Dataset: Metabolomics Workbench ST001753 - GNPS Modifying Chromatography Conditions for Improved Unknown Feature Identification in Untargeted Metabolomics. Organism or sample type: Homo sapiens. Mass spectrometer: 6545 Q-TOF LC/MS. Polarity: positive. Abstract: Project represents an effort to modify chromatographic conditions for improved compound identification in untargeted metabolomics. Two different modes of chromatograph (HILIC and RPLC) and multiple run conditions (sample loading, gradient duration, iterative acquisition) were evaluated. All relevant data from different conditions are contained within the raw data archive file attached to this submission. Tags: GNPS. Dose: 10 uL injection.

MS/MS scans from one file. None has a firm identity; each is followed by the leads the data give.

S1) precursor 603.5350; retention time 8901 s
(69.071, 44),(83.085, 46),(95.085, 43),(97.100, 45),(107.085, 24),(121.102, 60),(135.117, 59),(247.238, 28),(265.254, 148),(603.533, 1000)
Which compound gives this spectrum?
Composition C39H71O4+; not identified further. Likely class: Glycerolipids. Confidence 0.94.
Peak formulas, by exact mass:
69.071 C5H9+
83.085 C6H11+
95.085 C7H11+
97.100 C7H13+
107.085 C8H11+
121.102 C9H13+
135.117 C10H15+
603.533 C39H71O4+ (precursor)

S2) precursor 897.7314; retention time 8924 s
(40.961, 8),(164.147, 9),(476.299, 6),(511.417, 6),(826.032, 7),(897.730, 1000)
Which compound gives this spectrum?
Composition C55H102KO6+; not identified further. Another ion of the same compound would help confirm this.

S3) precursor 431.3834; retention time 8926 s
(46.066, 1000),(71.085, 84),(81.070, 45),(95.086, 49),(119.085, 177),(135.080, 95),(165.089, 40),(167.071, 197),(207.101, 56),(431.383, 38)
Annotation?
Fragments with one fitting formula: 167.071 C9H11O3+, 135.080 C9H11O+, 119.085 C9H11+, 71.085 C5H11+, 46.066 C2H8N+. Formula candidates: C24H51N2O4+ 0.21.

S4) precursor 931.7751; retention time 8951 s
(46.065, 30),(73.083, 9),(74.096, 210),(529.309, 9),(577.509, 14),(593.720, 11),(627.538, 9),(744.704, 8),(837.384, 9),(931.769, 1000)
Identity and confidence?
Fragments with one fitting formula: 74.096 C4H12N+, 46.065 C2H8N+.

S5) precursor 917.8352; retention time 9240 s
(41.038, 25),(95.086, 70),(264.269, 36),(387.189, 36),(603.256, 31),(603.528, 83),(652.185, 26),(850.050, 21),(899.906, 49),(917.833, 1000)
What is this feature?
Fragments with one fitting formula: 95.086 C7H11+, 41.038 C3H5+.
